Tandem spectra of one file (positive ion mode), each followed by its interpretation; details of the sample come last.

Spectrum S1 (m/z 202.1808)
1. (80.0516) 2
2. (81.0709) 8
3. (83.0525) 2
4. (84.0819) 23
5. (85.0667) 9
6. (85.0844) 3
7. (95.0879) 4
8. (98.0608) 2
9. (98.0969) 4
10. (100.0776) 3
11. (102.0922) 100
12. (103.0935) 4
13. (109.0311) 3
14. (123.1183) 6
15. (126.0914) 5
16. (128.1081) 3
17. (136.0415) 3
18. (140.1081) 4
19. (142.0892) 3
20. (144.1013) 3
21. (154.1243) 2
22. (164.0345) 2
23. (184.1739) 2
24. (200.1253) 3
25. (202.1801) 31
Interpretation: [M+H]+ of C11H23NO2, probably 4-Hydroxy-1-(2-hydroxyethyl)-2,2,6,6-tetramethylpiperidine, CC1(C)CC(O)CC(C)(C)N1CCO. Likely class: Piperidines. (p = 0.75). RT 0.3 min.
Ranked candidates for C11H23NO2 [M+H]+: 4-Hydroxy-1-(2-hydroxyethyl)-2,2,6,6-tetramethylpiperidine, CC1(C)CC(O)CC(C)(C)N1CCO 75% | 1-hydroxy-2,2,6-trimethyl-6-propylpiperidin-4-ol, CCCC1(C)CC(O)CC(C)(C)N1O 3% | not listed 22%
Annotated peaks: 81.0709 = C6H9+ | 84.0819 = C5H10N+ tetrahydropyridinium (piperidine type) | 102.0922 = C5H12NO+ | 123.1183 = C9H15+ | 202.1801 = precursor

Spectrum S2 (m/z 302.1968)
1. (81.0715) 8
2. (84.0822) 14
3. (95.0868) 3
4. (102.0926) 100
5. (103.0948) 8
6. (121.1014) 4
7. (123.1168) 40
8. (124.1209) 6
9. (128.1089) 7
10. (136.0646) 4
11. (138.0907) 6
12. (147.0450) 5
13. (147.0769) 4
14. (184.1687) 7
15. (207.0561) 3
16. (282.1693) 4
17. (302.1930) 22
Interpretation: Tentatively CC1(C)CC(OC(=O)CCC(=O)O)CC(C)(C)N1CCO (C15H27NO5, [M+H]+). (p = 0.64). RT 0.8 min.
Ranked candidates for C15H27NO5 [M+H]+: CC1(C)CC(OC(=O)CCC(=O)O)CC(C)(C)N1CCO 64% | CC1(C)CC(O)CC(C)(C)N1CCOC(=O)CCC(=O)O 5% | CCON1C(C)(C)CC(OC(=O)CCC(=O)O)CC1(C)C 4% | CC(O)N1C(C)(C)CC(OC(=O)CCC(=O)O)CC1(C)C 3% | not listed 24%
Annotated peaks: 81.0715 = C6H9+ | 84.0822 = C5H10N+ | 102.0926 = C5H12NO+ | 121.1014 = C9H13+ | 123.1168 = C9H15+ | 128.1089 = C7H14NO+ | 147.0450 = C9H7O2+

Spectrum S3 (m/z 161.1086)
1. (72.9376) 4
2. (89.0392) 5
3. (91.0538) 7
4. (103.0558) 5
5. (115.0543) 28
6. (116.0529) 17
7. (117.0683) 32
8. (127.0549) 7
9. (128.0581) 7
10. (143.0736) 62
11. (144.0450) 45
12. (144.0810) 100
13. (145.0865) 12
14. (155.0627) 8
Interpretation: [M+H]+ of C10H12N2, probably Tryptamine, NCCc1c[nH]c2ccccc12. (p = 0.81). RT 1.5 min.
Ranked candidates for C10H12N2 [M+H]+: Tryptamine, NCCc1c[nH]c2ccccc12 81% | not listed 19%
Annotated peaks: 89.0392 = C7H5+ | 91.0538 = C7H7+ | 103.0558 = C8H7+ | 115.0543 = C9H7+ | 144.0810 = C10H10N+

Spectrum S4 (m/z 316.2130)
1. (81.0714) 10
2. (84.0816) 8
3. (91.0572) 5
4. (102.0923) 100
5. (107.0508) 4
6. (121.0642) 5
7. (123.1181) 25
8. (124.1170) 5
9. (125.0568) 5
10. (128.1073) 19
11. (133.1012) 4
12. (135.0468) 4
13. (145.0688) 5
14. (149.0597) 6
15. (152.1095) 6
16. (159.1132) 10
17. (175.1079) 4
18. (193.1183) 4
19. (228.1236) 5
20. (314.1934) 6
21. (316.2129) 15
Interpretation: Ion C16H30NO5+, likely [M+H]+ of C16H29NO5; structure open. (p = 0.86). RT 2.6 min.
Ranked candidates for C16H29NO5 [M+H]+: COC(=O)CCC(=O)OCCN1C(C)(C)CC(O)CC1(C)C 11% | CC1(C)CC(OC(=O)CCCC(=O)O)CC(C)(C)N1CCO (in silico) 3% | COC(=O)CCC(=O)OC1CC(C)(C)N(CCO)C(C)(C)C1 (in silico) 3% | not listed 83%
Annotated peaks: 81.0714 = C6H9+ | 84.0816 = C5H10N+ | 102.0923 = C5H12NO+ | 107.0508 = C7H7O+ | 123.1181 = C9H15+ | 128.1073 = C7H14NO+ | 133.1012 = C10H13+ | 149.0597 = C9H9O2+ | 228.1236 = C11H18NO4+ | 316.2129 = precursor

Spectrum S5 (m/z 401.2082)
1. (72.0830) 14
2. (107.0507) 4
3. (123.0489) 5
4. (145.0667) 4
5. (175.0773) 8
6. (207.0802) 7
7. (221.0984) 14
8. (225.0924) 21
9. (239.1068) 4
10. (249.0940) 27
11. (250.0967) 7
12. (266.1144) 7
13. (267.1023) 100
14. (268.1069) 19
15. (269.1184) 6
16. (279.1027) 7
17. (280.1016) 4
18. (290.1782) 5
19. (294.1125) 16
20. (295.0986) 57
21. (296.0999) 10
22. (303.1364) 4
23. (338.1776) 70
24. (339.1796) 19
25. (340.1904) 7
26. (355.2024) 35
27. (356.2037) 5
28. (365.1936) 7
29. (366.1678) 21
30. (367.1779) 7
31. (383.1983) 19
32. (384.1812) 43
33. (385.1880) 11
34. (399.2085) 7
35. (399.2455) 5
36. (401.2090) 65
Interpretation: Best ion formula, uncertain: C22H29N2O5+. (p = 0.59). RT 3.2 min.
Annotated peaks: 175.0773 = C11H11O2+ | 207.0802 = C15H11O+ | 221.0984 = C16H13O+ | 225.0924 = C15H13O2+ | 267.1023 = C17H15O3+ | 269.1184 = C17H17O3+ | 290.1782 = C17H24NO3+ | 303.1364 = C16H19N2O4+ | 338.1776 = C21H24NO3+ | 340.1904 = C21H26NO3+ | 355.2024 = C21H27N2O3+ | 383.1983 = C22H27N2O4+ | 384.1812 = C22H26NO5+ | 401.2090 = precursor

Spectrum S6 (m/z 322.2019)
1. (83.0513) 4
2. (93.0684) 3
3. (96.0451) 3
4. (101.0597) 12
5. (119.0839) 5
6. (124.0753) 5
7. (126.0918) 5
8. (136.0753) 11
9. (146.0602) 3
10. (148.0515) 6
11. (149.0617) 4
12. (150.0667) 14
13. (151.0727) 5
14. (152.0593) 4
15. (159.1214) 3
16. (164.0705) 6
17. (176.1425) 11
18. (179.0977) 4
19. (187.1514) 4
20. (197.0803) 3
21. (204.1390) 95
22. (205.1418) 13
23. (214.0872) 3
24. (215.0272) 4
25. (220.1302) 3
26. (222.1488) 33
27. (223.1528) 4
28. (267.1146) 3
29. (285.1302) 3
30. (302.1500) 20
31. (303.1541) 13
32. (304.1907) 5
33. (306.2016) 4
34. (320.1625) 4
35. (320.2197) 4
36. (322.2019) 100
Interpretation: Best ion formula, uncertain: C18H28NO4+. (p = 0.56). RT 3.3 min.
Annotated peaks: 101.0597 = C5H9O2+ | 124.0753 = C7H10NO+ | 126.0918 = C7H12NO+ | 136.0753 = C8H10NO+ | 149.0617 = C9H9O2+ | 164.0705 = C9H10NO2+ | 204.1390 = C13H18NO+ | 222.1488 = C13H20NO2+ | 304.1907 = C18H26NO3+ | 322.2019 = precursor

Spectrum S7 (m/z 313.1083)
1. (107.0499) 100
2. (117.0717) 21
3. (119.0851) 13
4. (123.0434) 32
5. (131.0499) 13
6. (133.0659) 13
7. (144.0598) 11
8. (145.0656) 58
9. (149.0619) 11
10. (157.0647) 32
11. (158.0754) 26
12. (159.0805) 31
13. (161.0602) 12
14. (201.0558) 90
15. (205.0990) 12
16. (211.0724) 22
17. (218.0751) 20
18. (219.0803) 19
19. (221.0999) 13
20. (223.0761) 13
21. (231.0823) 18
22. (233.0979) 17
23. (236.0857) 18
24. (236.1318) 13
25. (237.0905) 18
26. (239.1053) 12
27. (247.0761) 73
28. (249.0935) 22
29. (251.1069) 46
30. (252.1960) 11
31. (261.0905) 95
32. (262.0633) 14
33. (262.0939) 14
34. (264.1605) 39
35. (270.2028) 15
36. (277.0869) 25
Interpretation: Ion C18H17O5+, likely [M+H]+ of C18H16O5; structure open. (p = 0.74). RT 3.4 min.
Annotated peaks: 107.0499 = C7H7O+ | 117.0717 = C9H9+ | 119.0851 = C9H11+ | 131.0499 = C9H7O+ | 133.0659 = C9H9O+ | 145.0656 = C10H9O+ | 149.0619 = C9H9O2+ | 157.0647 = C11H9O+ | 159.0805 = C11H11O+ | 161.0602 = C10H9O2+ | 201.0558 = C12H9O3+ | 219.0803 = C16H11O+ | 223.0761 = C15H11O2+ | 231.0823 = C17H11O+ | 233.0979 = C17H13O+ | 247.0761 = C17H11O2+ | 249.0935 = C17H13O2+ | 251.1069 = C17H15O2+ | 277.0869 = C18H13O3+

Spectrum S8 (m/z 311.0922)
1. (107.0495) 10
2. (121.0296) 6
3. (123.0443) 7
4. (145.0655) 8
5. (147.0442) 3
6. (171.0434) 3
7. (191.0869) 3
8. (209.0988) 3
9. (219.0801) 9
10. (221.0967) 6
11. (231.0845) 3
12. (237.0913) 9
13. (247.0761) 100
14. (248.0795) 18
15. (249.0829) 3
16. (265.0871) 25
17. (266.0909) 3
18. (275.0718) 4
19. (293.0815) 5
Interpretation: Ion C18H15O5+, likely [M+H]+ of C18H14O5; structure open. (p = 0.87). RT 3.5 min.
Annotated peaks: 107.0495 = C7H7O+ | 121.0296 = C7H5O2+ | 123.0443 = C7H7O2+ | 145.0655 = C10H9O+ | 219.0801 = C16H11O+ | 221.0967 = C16H13O+ | 237.0913 = C16H13O2+ | 247.0761 = C17H11O2+ | 265.0871 = C17H13O3+ | 293.0815 = C18H13O4+

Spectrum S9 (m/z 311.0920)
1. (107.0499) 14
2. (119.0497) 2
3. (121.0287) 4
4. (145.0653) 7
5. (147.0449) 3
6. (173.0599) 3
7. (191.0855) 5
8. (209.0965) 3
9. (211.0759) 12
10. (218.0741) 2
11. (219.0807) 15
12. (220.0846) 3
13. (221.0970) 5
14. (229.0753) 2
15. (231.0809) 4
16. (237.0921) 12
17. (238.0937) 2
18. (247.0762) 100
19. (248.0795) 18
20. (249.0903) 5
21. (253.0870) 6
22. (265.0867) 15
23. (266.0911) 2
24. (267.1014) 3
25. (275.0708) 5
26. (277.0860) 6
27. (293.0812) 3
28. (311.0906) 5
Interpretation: Ion C18H15O5+, likely [M+H]+ of C18H14O5; structure open. (p = 0.88). RT 3.5 min.
Annotated peaks: 107.0499 = C7H7O+ | 121.0287 = C7H5O2+ | 145.0653 = C10H9O+ | 191.0855 = C15H11+ | 211.0759 = C14H11O2+ | 219.0807 = C16H11O+ | 221.0970 = C16H13O+ | 231.0809 = C17H11O+ | 237.0921 = C16H13O2+ | 247.0762 = C17H11O2+ | 253.0870 = C16H13O3+ | 265.0867 = C17H13O3+ | 275.0708 = C18H11O3+ | 311.0906 = precursor

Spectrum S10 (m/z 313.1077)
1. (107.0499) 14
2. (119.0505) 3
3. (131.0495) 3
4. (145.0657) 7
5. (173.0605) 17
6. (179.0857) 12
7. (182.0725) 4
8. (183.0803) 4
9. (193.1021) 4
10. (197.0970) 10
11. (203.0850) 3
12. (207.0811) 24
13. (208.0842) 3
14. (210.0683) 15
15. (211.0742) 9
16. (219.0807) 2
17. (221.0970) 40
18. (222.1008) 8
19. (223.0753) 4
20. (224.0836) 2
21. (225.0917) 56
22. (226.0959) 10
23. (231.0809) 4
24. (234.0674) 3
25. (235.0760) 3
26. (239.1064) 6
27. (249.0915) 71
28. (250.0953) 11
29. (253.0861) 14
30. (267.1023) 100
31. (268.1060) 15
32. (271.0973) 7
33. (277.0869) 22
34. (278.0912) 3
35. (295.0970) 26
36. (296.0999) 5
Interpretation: Ion C18H17O5+, likely [M+H]+ of C18H16O5; structure open. (p = 0.90). RT 3.7 min.
Annotated peaks: 107.0499 = C7H7O+ | 145.0657 = C10H9O+ | 173.0605 = C11H9O2+ | 179.0857 = C14H11+ | 197.0970 = C14H13O+ | 207.0811 = C15H11O+ | 221.0970 = C16H13O+ | 223.0753 = C15H11O2+ | 225.0917 = C15H13O2+ | 239.1064 = C16H15O2+ | 249.0915 = C17H13O2+ | 253.0861 = C16H13O3+ | 267.1023 = C17H15O3+ | 271.0973 = C16H15O4+ | 277.0869 = C18H13O3+ | 295.0970 = C18H15O4+

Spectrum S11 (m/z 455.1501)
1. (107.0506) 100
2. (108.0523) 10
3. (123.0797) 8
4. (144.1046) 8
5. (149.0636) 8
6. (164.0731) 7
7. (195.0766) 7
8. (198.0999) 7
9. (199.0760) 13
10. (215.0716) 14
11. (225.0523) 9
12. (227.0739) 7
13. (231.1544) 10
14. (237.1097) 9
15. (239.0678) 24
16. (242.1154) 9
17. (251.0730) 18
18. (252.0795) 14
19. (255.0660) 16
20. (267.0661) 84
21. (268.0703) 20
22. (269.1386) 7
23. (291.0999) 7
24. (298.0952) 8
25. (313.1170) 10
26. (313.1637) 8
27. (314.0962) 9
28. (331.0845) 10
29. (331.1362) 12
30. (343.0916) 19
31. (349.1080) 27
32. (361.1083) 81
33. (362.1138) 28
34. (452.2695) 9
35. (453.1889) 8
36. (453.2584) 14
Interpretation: Ion C28H23O6+, likely [M+H]+ of C28H22O6; structure open. (p = 0.95). RT 3.8 min.
Ranked candidates for C28H22O6 [M+H]+: Ampelopsin F, Oc1ccc(C2c3c(O)cc(O)cc3C3c4c(O)cc(O)cc4C2C3c2ccc(O)cc2)cc1 12% | Oc1ccc(CC2=C(c3cc(O)cc(O)c3)C(c3ccc(O)cc3)c3c(O)cc(O)cc32)cc1 7% | Pallidol, Oc1ccc(C2c3c(O)cc(O)cc3C3C(c4ccc(O)cc4)c4c(O)cc(O)cc4C23)cc1 4% | Ampelopsin D, Oc1ccc(C=C2c3cc(O)cc(O)c3C(c3cc(O)cc(O)c3)C2c2ccc(O)cc2)cc1 3% | not listed 74%
Annotated peaks: 107.0506 = C7H7O+ | 199.0760 = C13H11O2+ | 215.0716 = C13H11O3+ | 251.0730 = C16H11O3+ | 255.0660 = C15H11O4+ | 267.0661 = C16H11O4+ | 331.1362 = C22H19O3+ | 349.1080 = C21H17O5+ | 361.1083 = C22H17O5+

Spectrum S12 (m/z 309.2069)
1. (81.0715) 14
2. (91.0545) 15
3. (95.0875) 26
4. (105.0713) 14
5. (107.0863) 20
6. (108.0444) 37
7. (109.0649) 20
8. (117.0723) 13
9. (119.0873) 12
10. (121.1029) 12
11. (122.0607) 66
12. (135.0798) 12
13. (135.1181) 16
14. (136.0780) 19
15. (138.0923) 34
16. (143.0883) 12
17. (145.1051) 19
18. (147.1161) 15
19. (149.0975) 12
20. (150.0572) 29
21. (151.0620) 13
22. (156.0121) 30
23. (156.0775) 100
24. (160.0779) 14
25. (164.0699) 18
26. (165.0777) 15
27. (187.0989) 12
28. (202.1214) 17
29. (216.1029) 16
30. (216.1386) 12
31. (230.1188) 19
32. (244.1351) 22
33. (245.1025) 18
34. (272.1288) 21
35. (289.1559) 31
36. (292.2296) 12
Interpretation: Best ion formula, uncertain: C18H29O4+. Some main peaks are unassigned, so the spectrum may be mixed. RT 3.9 min.

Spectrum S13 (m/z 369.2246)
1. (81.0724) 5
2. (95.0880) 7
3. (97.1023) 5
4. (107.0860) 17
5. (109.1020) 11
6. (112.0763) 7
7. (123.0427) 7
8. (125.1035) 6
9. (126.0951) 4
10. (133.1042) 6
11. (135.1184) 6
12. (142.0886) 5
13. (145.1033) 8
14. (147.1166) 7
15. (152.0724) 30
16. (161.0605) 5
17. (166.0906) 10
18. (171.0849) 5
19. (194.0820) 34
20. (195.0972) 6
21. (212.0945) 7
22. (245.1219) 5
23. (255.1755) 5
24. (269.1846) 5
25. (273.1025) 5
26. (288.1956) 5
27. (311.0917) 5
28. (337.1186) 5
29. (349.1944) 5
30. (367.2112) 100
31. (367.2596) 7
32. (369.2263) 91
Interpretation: Low-mass fragments fit 152.0724 C8H10NO2+, 145.1033 C11H13+, 135.1184 C10H15+, 109.1020 C8H13+, 107.0860 C8H11+. RT 3.9 min.

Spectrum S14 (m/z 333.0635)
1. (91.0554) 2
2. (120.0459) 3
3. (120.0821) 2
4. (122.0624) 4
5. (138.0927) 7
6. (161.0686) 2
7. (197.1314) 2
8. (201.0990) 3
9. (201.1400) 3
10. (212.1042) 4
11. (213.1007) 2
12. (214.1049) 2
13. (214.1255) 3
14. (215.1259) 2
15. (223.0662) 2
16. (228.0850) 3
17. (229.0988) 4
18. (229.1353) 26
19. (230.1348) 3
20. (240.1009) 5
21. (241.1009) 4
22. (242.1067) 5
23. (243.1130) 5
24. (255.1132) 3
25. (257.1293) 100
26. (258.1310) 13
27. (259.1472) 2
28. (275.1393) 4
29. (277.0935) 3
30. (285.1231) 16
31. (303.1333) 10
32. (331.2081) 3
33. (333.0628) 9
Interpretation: Composition C12H14N4NaO4S+; not identified further. This ion alone may not settle the call. Some main peaks are unassigned, so the spectrum may be mixed. RT 3.9 min.

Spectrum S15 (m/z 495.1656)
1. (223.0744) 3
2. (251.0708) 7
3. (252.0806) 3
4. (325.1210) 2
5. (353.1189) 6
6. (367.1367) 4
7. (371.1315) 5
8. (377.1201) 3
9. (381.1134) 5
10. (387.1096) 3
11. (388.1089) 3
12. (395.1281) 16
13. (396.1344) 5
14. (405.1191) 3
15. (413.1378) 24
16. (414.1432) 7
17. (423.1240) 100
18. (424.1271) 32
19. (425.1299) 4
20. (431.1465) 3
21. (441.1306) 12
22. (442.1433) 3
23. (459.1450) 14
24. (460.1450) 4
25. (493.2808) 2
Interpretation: Best ion formula, uncertain: C27H27O9+. (p = 0.52). RT 3.9 min.
Annotated peaks: 251.0708 = C16H11O3+ | 353.1189 = C24H17O3+ | 367.1367 = C25H19O3+ | 371.1315 = C24H19O4+ | 381.1134 = C25H17O4+ | 395.1281 = C26H19O4+ | 413.1378 = C26H21O5+ | 423.1240 = C27H19O5+ | 459.1450 = C27H23O7+

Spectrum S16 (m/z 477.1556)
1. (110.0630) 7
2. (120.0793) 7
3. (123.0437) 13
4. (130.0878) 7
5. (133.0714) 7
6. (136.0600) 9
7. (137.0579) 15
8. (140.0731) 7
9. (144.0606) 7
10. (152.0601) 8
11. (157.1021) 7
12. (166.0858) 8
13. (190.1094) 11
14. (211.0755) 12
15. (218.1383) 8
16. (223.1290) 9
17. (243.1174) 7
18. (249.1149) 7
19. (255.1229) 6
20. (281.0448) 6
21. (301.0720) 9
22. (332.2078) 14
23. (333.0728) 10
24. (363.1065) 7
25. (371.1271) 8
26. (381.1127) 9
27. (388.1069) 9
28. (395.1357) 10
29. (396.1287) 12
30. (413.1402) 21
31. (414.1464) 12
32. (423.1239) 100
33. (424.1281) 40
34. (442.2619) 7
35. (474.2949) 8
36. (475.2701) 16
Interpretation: Ion C27H25O8+, likely [M+H]+ of C27H24O8; structure open. This scan alone may not settle the call. (p = 0.84). RT 3.9 min.
Annotated peaks: 123.0437 = C7H7O2+ | 157.1021 = C12H13+ | 211.0755 = C14H11O2+ | 243.1174 = C19H15+ | 249.1149 = C14H17O4+ | 281.0448 = C16H9O5+ | 301.0720 = C16H13O6+ | 363.1065 = C25H15O3+ | 371.1271 = C24H19O4+ | 381.1127 = C25H17O4+ | 413.1402 = C26H21O5+ | 423.1239 = C27H19O5+

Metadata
Sample origin: Diceros bicornis
MS platform: maXis
Preparation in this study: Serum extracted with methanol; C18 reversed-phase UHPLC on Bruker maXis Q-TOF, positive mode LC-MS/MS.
Sample: extract: methanol; material: serum
Dataset: SD Zoo - Rhino serum - 2020
